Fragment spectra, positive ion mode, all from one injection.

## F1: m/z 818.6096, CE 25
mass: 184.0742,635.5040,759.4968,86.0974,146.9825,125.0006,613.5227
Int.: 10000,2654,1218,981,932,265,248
ann: C5H15NO4P+,C35H72O7P+,-,C5H12N+,-,-,-
ID: C48H85NO7P+; most likely C48H84NO7P as [M+H]+. No structure assigned. Observed at 569 s.

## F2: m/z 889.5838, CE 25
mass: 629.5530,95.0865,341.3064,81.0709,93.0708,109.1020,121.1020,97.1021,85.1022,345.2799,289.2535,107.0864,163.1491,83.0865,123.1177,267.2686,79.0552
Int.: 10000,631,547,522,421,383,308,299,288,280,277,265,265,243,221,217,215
ann: C41H73O4+,C7H11+,C21H41O3+,C6H9+,C7H9+,-,-,-,-,-,-,-,-,-,-,-,-
ID: Tentatively the lipid PI 38:3 (C47H85O13P, [M+H]+). Observed at 570 s.

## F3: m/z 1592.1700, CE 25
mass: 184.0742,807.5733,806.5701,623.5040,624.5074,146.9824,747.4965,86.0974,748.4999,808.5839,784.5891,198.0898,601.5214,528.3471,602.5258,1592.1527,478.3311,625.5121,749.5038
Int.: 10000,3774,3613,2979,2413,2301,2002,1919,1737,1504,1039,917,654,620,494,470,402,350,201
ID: Best ion formula, uncertain: C90H165N2O16P2+. This ion alone may not settle the call. Some main peaks are unassigned, so the spectrum may be mixed. Observed at 572 s.

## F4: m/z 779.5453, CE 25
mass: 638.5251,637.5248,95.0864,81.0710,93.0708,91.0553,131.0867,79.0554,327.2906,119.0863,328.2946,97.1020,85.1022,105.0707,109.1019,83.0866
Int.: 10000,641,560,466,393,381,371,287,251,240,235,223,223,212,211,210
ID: Best ion formula, uncertain: C44H77NO8P+. Class: Glycerophospholipids. The selected precursor is its M+1 isotope peak. Observed at 578 s.

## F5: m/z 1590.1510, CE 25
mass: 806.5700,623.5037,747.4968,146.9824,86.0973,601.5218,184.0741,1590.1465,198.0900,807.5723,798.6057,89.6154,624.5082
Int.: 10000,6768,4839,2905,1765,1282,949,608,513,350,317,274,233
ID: Best ion formula, uncertain: C88H164N2NaO16P2+. This ion alone may not settle the call. Some main peaks are unassigned, so the spectrum may be mixed. Observed at 574 s.

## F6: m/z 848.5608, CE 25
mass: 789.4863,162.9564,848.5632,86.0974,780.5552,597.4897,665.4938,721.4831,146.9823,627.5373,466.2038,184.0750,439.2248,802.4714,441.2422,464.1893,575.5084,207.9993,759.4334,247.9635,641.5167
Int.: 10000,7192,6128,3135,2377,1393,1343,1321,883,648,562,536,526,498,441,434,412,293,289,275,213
ann: C43H75KO8P+ (C3H9N lost),C2H5KO4P+,C46H84KNO8P+ precursor,C5H12N+,-,-,-,-,-,C41H71O4+,-,-,C18H41KO7P+,-,-,-,C37H67O4+,-,-,-,-
ID: Probably PC 38:4, C46H84NO8P, as [M+K]+. This ion alone may not settle the call. Observed at 578 s.

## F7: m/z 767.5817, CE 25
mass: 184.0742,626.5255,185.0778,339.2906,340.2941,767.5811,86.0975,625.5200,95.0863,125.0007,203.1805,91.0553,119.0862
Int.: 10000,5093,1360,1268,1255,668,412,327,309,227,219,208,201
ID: Best ion formula, uncertain: C44H81NO7P+. The selected precursor is its M+1 isotope peak. The spectrum may be mixed. Observed at 574 s.

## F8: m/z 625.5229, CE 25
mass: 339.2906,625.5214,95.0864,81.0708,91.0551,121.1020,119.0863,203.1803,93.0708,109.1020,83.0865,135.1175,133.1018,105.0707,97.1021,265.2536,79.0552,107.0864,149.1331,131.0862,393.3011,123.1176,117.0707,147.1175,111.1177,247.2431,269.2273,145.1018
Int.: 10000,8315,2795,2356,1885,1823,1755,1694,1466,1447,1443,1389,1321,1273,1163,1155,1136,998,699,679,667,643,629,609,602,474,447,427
ann: -,C41H69O4+ precursor,C7H11+,C6H9+,C7H7+,C9H13+,C9H11+,C15H23+,C7H9+,C8H13+,C6H11+,C10H15+,C10H13+,C8H9+,C7H13+,-,C6H7+,C8H11+,C11H17+,C10H11+,-,C9H15+,C9H9+,C11H15+,C8H15+,C18H31+,-,C11H13+
ID: The ion is C41H69O4+. Observed at 569 s.

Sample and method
Sample origin: Mus musculus
Mass spectrometer: Thermo Q Exactive Plus Orbitrap
Sample metadata: method: positive mode, reversed phase C18; time: 16 weeks; genotype: wild type; material: liver; treatment: high-fat diet; chromatography: Reversed phase; ACQUITY UPLC CSH C18 (100 x 2.1mm,1.7um)
Data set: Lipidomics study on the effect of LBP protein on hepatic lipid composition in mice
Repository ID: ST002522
